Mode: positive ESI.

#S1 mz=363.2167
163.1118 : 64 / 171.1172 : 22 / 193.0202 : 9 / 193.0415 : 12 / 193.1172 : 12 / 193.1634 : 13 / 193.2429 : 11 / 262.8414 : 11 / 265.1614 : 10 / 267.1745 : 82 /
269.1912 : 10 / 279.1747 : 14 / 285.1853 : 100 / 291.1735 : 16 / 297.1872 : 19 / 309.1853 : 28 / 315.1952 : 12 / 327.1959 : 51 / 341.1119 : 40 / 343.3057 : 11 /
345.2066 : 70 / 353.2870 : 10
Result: Likely formula C21H30O5 ([M+H]+, ion C21H31O5+). RT = 418 s

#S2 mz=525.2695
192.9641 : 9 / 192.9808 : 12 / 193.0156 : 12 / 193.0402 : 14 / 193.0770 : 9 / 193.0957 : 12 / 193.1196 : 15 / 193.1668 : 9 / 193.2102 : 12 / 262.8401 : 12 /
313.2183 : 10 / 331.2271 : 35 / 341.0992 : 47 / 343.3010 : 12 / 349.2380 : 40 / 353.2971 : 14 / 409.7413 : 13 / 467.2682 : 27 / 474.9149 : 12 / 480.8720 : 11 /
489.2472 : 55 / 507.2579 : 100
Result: Ion formula probably C27H41O10+. A better scan would help confirm this. RT = 419 s

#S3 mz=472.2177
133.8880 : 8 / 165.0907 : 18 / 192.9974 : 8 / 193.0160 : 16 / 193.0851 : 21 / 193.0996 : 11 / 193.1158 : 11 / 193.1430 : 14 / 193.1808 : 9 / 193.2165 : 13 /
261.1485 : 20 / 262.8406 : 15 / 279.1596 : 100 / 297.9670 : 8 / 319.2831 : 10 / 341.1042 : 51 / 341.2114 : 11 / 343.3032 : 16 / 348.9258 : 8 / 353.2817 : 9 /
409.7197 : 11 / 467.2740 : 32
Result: Likely formula C22H30O10 ([M+NH4]+, ion C22H34NO10+). RT = 420 s

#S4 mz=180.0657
54.0775 : 4 / 54.0855 : 6 / 105.0333 : 100 <C7H5O+> / 162.0548 : 26 <C9H8NO2+>
Result: Tentatively Hippuric acid, O=C(O)CNC(=O)c1ccccc1 or a related isomer (C9H9NO3, [M+H]+). Likely class: Benzene and substituted derivatives. Confidence 0.69. RT = 420 s.
Chance of each structure for C9H9NO3 [M+H]+: Hippuric acid, O=C(O)CNC(=O)c1ccccc1: 42%; none of these: 58%

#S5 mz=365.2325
94.9949 : 7 / 192.9859 : 12 / 193.0108 : 7 / 193.0280 : 9 / 193.0676 : 13 / 193.1012 : 7 <C15H13+> / 193.1165 : 8 / 193.1637 : 10 / 193.1874 : 8 / 193.2145 : 7 /
193.2419 : 9 / 262.8525 : 14 / 269.1900 : 100 <C19H25O+> / 293.1904 : 12 <C21H25O+> / 311.2006 : 20 <C21H27O2+> / 329.2108 : 32 <C21H29O3+> / 341.0260 : 8 / 341.0788 : 41 / 341.1245 : 9 / 343.3194 : 14 /
347.2214 : 40 <C21H31O4+> / 353.3124 : 12
Result: Tentatively Tetrahydrocortisone, CC12CCC(O)CC1CCC1C2C(=O)CC2(C)C1CCC2(O)C(=O)CO (C21H32O5, [M+H]+). Likely class: Steroids and steroid derivatives. Confidence 0.56. RT = 422 s.
Chance of each structure for C21H32O5 [M+H]+: Tetrahydrocortisone, CC12CCC(O)CC1CCC1C2C(=O)CC2(C)C1CCC2(O)C(=O)CO: 56%; 5beta-dihydrocortisol, CC12CCC(=O)CC1CCC1C2C(O)CC2(C)C1CCC2(O)C(=O)CO: 6%; CC(=O)C1(O)CCC2(O)C3CC=C4CC(O)CCC4(C)C3CC(O)C12C: 6%; none of these: 32%

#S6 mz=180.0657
54.0923 : 6 / 54.0945 : 8 / 54.1040 : 8 / 54.1059 : 11 / 54.1204 : 8 / 54.1244 : 5 / 54.1267 : 7 / 54.1331 : 5 / 54.1452 : 6 / 54.1494 : 5 /
54.1664 : 5 / 54.1782 : 5 / 69.4912 : 7 / 69.5144 : 6 / 69.5486 : 5 / 85.2817 : 5 / 105.0333 : 100 <C7H5O+ benzoyl> / 162.0550 : 21 <C9H8NO2+>
Result: [M+H]+ of C9H9NO3: Hippuric acid, O=C(O)CNC(=O)c1ccccc1. Likely class: Benzene and substituted derivatives. Confidence 0.91. RT = 422 s.
Chance of each structure for C9H9NO3 [M+H]+: Hippuric acid, O=C(O)CNC(=O)c1ccccc1: 91%; none of these: 9%

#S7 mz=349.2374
170.9780 : 5 / 184.0426 : 5 / 192.9831 : 9 / 193.0081 : 6 / 193.0642 : 6 / 193.1133 : 8 / 193.1360 : 5 / 193.1640 : 9 / 193.2015 : 8 / 224.1265 : 6 /
262.8364 : 8 / 271.2068 : 6 / 295.2056 : 16 <C21H27O+> / 301.2167 : 51 / 313.2163 : 36 <C21H29O2+> / 318.9377 : 5 / 319.2274 : 54 / 331.2271 : 100 <C21H31O3+> / 341.1099 : 33 / 343.2987 : 10
Result: Likely formula C21H32O4 ([M+H]+, ion C21H33O4+). Confidence 0.82. RT = 433 s.
Chance of each structure for C21H32O4 [M+H]+: Alfadolone, CC12CC(=O)C3C(CCC4CC(O)CCC43C)C1CCC2C(=O)CO: 44%; CC(=O)C1(O)CCC2C3CCC4CC(O)CCC4(C)C3C(=O)CC21C: 18%; 5beta-dihydrocorticosterone, CC12CC(O)C3C(CCC4CC(=O)CCC43C)C1CCC2C(=O)CO: 11%; none of these: 27%

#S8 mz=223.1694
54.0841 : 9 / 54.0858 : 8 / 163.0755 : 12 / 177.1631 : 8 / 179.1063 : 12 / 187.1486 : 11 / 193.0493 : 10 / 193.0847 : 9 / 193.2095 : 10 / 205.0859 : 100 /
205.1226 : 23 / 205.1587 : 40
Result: Ion formula probably C14H23O2+. A better scan would help confirm this. Much of the strong signal is not assigned to this ion. RT = 434 s

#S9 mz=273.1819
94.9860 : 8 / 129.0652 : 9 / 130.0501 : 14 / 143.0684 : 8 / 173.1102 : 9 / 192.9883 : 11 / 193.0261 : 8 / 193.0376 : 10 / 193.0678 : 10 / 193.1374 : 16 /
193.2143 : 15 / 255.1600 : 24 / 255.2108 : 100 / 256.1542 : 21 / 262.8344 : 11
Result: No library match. No formula scored well. Neutral losses: NH3 to 256.1542, HPO3 to 193.2143. RT = 440 s

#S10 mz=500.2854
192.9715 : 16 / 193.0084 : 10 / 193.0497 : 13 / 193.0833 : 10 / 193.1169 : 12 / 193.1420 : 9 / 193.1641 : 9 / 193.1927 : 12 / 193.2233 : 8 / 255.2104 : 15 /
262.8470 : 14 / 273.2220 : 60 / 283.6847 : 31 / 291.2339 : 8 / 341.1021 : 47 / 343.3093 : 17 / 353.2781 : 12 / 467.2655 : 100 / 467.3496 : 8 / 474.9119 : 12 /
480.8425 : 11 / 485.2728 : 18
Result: Ion formula probably C25H42NO9+. A better scan would help confirm this. RT = 446 s

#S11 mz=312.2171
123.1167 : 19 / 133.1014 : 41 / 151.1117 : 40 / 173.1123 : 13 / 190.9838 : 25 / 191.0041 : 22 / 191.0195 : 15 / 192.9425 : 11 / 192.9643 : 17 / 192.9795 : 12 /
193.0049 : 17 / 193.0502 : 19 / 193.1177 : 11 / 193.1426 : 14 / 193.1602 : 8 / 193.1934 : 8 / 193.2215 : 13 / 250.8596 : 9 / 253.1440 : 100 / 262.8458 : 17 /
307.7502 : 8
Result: Ion formula probably C17H30NO4+. RT = 452 s

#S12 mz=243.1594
57.0696 : 9 <C4H9+> / 70.9212 : 10 / 71.0853 : 31 <C5H11+> / 85.0282 : 100 <C4H5O2+> / 94.9790 : 10 / 123.1171 : 17 <C9H15+> / 173.0997 : 8 / 192.9586 : 12 / 193.0038 : 11 / 193.0316 : 16 /
193.0566 : 9 / 193.0803 : 9 / 193.1213 : 16 <C12H17O2+> / 193.2017 : 15
Result: The ion is C13H23O4+. A better scan would help confirm this. Confidence 0.91. RT = 456 s

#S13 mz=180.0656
54.0748 : 7 / 54.0778 : 9 / 54.0810 : 6 / 54.0835 : 12 / 94.9938 : 7 / 105.0332 : 100 <C7H5O+ benzoyl> / 120.0810 : 8 / 162.0548 : 22 <C9H8NO2+>
Result: [M+H]+ of C9H9NO3, probably Hippuric acid, O=C(O)CNC(=O)c1ccccc1. Likely class: Benzene and substituted derivatives. Confidence 0.88. RT = 471 s.
Chance of each structure for C9H9NO3 [M+H]+: Hippuric acid, O=C(O)CNC(=O)c1ccccc1: 88%; none of these: 12%

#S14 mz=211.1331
105.0699 : 11 <C8H9+> / 147.1166 : 100 <C11H15+> / 151.1112 : 7 <C10H15O+> / 165.1273 : 83 <C11H17O+> / 175.1113 : 12 <C12H15O+> / 193.0316 : 8 / 193.1238 : 21 / 193.1565 : 7
Result: Likely formula C12H18O3 ([M+H]+, ion C12H19O3+). A better scan would help confirm this. Confidence 0.79. RT = 485 s.
Chance of each structure for C12H18O3 [M+H]+: 3-[(E)-oct-1-enyl]oxolane-2,5-dione, CCCCCCC=CC1CC(=O)OC1=O: 21%; none of these: 79%

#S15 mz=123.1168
54.0686 : 16 / 54.0717 : 15 / 54.0800 : 22 / 54.0833 : 26 / 54.0854 : 30 / 67.0540 : 16 <C5H7+> / 70.9214 : 12 / 81.0697 : 100 <C6H9+> / 95.0855 : 35 <C7H11+>
Result: Likely formula C9H16O ([M+H-H2O]+, ion C9H15+). A better scan would help confirm this. Confidence 0.78. RT = 490 s

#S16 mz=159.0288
54.0686 : 10 / 54.0741 : 14 / 54.0772 : 29 / 54.0801 : 24 / 54.0839 : 13 / 85.0282 : 100 <C4H5O2+> / 131.0859 : 16
Result: Ion formula probably C6H7O5+. Confidence 0.77. RT = 497 s

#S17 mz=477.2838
187.1478 : 4 / 257.2260 : 4 <C19H29+> / 283.2421 : 100 <C21H31+> / 301.2527 : 70 <C21H33O+> / 341.1484 : 8 / 441.2630 : 6 <C27H37O5+> / 459.2737 : 31 <C27H39O6+> / 467.2756 : 5
Result: Ion formula probably C27H41O7+. A better scan would help confirm this. Confidence 0.80. RT = 510 s

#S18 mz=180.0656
54.0694 : 4 / 54.0724 : 6 / 54.0761 : 4 / 54.0803 : 7 / 54.0836 : 12 / 105.0333 : 100 <C7H5O+ benzoyl> / 162.0547 : 25 <C9H8NO2+>
Result: [M+H]+ of C9H9NO3, probably Hippuric acid, O=C(O)CNC(=O)c1ccccc1. Likely class: Benzene and substituted derivatives. Confidence 0.89. RT = 520 s.
Chance of each structure for C9H9NO3 [M+H]+: Hippuric acid, O=C(O)CNC(=O)c1ccccc1: 89%; none of these: 11%

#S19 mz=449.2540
129.1467 : 6 / 129.1550 : 6 / 143.0132 : 5 / 192.9151 : 6 / 192.9310 : 5 / 192.9554 : 5 / 193.0110 : 5 / 193.0306 : 6 / 193.0689 : 5 / 193.1229 : 4 /
193.1339 : 5 / 255.2110 : 100 <C19H27+> / 262.8504 : 6 / 273.2216 : 60 <C19H29O+> / 319.0474 : 4 / 341.0360 : 4 / 341.1437 : 22 / 343.3155 : 6 / 349.1395 : 5 / 352.9391 : 4 /
413.2334 : 6 / 431.2462 : 24
Result: Ion formula probably C25H37O7+. A better scan would help confirm this. Confidence 0.85. RT = 524 s

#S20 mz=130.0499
54.0780 : 12 / 54.0810 : 14 / 84.0442 : 100 <C4H6NO+> / 120.1091 : 13
Result: Likely formula C5H7NO3 ([M+H]+, ion C5H8NO3+). Confidence 0.76. RT = 537 s

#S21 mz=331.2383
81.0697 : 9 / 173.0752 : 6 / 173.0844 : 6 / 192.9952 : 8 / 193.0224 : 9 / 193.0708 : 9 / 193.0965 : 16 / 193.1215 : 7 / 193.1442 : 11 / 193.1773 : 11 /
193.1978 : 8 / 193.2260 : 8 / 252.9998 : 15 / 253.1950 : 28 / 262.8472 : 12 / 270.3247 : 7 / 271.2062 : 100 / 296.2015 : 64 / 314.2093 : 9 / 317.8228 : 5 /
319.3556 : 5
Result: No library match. No formula scored well. Neutral losses: H2O + NH3 to 296.2015. RT = 542 s

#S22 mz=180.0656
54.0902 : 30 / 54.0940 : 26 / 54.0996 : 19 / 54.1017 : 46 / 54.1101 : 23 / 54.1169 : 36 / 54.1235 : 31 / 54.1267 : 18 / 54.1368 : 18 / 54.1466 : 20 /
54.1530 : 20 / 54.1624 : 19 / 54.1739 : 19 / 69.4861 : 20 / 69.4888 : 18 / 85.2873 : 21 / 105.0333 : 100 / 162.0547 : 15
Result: [M+H]+ of C9H9NO3: Hippuric acid, O=C(O)CNC(=O)c1ccccc1. Much of the strong signal is not assigned to this ion. RT = 568 s

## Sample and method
Organism or sample type: Homo sapiens
MS platform: LTQ Orbitrap
Sample: time: 48 h; material: urine; treatment: bilberry (Vaccinium myrtillus) supplement; method: positive ionization, DDA, LTQ Orbitrap
Study: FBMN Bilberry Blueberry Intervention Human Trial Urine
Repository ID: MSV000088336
